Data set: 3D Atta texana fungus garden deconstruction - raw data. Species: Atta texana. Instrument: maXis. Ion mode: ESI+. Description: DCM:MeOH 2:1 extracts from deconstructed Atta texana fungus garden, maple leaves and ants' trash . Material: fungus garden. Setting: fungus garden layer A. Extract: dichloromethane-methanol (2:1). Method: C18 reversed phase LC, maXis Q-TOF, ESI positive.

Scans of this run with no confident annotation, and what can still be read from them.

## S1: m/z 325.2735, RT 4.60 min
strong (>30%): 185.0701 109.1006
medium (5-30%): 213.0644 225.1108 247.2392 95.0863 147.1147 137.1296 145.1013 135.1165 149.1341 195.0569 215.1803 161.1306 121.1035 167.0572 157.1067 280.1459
Tentative composition C20H37O3+. Much of the strong signal is not assigned to this ion.

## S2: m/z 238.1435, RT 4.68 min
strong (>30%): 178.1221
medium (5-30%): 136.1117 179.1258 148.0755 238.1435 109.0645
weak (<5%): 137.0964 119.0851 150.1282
Losses from the precursor: C2H4O2 to 178.1221. C13H20NO3+; most likely C13H19NO3 as [M+H]+. No structure assigned. Estimated probability 0.86.

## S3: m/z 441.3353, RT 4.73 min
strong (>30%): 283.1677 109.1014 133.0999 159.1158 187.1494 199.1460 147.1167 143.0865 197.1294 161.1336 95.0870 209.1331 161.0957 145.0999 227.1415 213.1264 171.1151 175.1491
Ion formula C29H45O3+; adduct and structure open.

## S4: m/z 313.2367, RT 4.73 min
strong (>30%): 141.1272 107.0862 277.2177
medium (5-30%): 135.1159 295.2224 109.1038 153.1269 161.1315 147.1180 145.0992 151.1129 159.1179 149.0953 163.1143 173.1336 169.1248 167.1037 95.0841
C18H33O4+; most likely C18H32O4 as [M+H]+. No structure assigned.

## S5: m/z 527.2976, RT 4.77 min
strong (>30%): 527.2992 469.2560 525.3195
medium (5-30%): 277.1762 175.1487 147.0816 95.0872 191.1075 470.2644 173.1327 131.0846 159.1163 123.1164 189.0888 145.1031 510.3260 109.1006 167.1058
Tentative composition C29H44NaO7+. A better scan would help confirm this. Estimated probability 0.82.

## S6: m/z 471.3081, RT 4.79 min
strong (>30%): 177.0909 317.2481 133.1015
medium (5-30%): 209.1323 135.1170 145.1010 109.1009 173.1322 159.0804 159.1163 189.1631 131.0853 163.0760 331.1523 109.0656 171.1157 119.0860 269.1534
Tentative composition C29H43O5+. Estimated probability 0.82.

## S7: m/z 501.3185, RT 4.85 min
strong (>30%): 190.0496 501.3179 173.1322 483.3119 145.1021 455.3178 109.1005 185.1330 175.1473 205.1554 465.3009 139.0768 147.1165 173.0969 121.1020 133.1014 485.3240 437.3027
Losses from the precursor: CH2O2 + H2O to 437.3027. Tentative composition C30H45O6+. Estimated probability 0.58.

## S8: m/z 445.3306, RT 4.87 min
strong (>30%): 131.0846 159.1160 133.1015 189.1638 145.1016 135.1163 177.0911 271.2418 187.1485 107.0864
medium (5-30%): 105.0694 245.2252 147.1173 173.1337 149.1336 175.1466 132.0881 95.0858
[M+H]+ of C28H44O4; a weak lead is CCC=CCC=CCC=CCC=CCC=CCCCC(=O)OC(CCCCC)CC(=O)O or something close to it. Estimated probability 0.66.
Candidates for C28H44O4 [M+H]+, with the chance of each: 18% CCC=CCC=CCC=CCC=CCC=CCCCC(=O)OC(CCCCC)CC(=O)O | 14% CCC=CCC=CCC=CCC=CCC=CCCCCCC(=O)OC(CCC)CC(=O)O | 68% none of these

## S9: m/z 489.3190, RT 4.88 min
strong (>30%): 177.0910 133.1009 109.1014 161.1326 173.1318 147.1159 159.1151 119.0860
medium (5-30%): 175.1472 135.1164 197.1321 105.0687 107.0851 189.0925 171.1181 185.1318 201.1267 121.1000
Tentative composition C29H45O6+. A better scan would help confirm this. Estimated probability 0.75.
Candidates for C29H44O6 [M+H]+, with the chance of each: 13% CC(=O)OC1CC(=O)OC(C)(C)C2CCC3(C)C(CCC4C(C5(C)CCC(=O)O5)CCC43C)C12C | 87% none of these

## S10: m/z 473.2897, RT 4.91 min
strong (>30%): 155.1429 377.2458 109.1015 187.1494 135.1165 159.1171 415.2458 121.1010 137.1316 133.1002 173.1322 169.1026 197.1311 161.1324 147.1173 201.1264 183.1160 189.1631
Tentative composition C28H41O6+. Estimated probability 0.84.

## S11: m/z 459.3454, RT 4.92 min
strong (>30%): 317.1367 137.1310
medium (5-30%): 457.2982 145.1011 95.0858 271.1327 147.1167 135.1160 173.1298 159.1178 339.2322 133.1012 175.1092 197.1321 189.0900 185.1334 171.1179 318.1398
Ion formula C29H47O4+; adduct and structure open. A better scan would help confirm this.

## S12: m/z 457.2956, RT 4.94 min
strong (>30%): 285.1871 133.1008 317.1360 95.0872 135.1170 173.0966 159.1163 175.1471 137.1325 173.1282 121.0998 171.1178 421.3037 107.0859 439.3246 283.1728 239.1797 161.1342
Tentative composition C28H41O5+.

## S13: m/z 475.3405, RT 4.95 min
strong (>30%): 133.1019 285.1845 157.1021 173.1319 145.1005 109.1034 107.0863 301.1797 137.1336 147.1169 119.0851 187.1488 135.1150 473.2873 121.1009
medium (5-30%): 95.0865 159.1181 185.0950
Tentative composition C29H47O5+. Estimated probability 0.84.

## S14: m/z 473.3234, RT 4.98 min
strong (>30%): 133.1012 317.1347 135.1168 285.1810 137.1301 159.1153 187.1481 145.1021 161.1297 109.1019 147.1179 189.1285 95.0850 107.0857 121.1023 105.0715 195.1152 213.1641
Ion formula C29H45O5+; adduct and structure open. A better scan would help confirm this.

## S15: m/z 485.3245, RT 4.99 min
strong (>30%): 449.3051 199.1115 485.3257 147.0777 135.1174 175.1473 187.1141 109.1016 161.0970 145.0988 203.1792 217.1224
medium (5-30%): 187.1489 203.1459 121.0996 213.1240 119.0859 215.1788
Losses from the precursor: 2 H2O to 449.3051. C30H45O5+; most likely C30H44O5 as [M+H]+. No structure assigned. Estimated probability 0.74.

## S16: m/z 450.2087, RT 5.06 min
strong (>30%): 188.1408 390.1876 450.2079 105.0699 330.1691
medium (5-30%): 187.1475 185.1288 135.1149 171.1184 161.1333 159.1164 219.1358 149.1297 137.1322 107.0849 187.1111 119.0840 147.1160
Losses from the precursor: C2H4O2 to 390.1876. Fragments with one fitting formula: 159.1164 C12H15+, 147.1160 C11H15+, 137.1322 C10H17+, 107.0849 C8H11+, 105.0699 C8H9+. No confident formula. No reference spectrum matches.

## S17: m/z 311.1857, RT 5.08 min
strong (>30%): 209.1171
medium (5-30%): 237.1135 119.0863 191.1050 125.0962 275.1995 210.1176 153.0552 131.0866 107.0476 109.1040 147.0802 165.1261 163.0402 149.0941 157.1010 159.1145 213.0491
C17H27O5+; most likely C17H26O5 as [M+H]+. No structure assigned. A better scan would help confirm this. Estimated probability 0.83.

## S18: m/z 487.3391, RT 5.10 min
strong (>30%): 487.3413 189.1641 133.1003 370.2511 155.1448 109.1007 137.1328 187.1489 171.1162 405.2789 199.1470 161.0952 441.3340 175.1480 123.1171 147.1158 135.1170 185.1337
Losses from the precursor: CH2O2 to 441.3340. C30H47O5+; most likely C30H46O5 as [M+H]+. No structure assigned. A better scan would help confirm this. Estimated probability 0.91.

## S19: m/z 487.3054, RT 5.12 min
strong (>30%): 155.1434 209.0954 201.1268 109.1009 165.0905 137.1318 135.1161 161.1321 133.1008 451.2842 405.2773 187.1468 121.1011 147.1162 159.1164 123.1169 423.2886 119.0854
Losses from the precursor: 2 H2O to 451.2842, CH2O2 + H2O to 423.2886. Tentative composition C29H43O6+. A better scan would help confirm this. Estimated probability 0.87.

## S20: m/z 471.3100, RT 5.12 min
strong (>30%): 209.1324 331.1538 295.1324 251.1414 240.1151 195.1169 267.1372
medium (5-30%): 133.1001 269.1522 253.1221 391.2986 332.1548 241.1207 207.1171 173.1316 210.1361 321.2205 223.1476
Ion formula C29H43O5+; adduct and structure open. A better scan would help confirm this. Estimated probability 0.95.
Candidates for C29H42O5 [M+H]+, with the chance of each: 17% C=C1CCC23CCC4(C)C5(C)CCC6C(C)(CO)C(O)CCC6(C)C5C5OC5C4(OC2=O)C3C1 | 83% none of these

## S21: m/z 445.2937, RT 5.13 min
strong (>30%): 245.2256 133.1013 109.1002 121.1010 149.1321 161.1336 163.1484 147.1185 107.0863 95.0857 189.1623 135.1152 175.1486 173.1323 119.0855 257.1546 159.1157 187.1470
Ion formula C27H41O5+; adduct and structure open. A better scan would help confirm this. Estimated probability 0.96.

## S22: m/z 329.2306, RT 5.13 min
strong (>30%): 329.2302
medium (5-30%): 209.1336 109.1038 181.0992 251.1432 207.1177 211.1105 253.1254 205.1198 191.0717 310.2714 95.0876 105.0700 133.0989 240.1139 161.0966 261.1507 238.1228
Fragments with one fitting formula: 105.0700 C8H9+. No confident formula. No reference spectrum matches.

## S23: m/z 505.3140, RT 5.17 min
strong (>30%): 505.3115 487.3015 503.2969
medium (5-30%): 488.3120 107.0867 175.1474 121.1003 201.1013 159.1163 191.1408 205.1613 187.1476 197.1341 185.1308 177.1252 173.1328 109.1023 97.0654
Tentative composition C27H46NaO7+. Likely class: Steroids and steroid derivatives. Estimated probability 0.58.

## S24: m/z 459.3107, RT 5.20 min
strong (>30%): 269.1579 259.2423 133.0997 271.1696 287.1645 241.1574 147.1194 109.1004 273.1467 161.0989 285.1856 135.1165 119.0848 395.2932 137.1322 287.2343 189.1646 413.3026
Tentative composition C28H43O5+. Estimated probability 0.84.

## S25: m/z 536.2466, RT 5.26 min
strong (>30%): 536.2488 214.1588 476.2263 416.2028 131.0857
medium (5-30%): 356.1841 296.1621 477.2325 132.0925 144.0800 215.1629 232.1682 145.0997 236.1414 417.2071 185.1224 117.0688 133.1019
Losses from the precursor: C2H4O2 to 476.2263, C6H12O6 to 356.1841. Fragments with one fitting formula: 144.0800 C10H10N+, 131.0857 C10H11+. Candidate ion formulas, none certain: C25H39NNaO10+ (score 0.17, explains 87%). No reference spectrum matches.
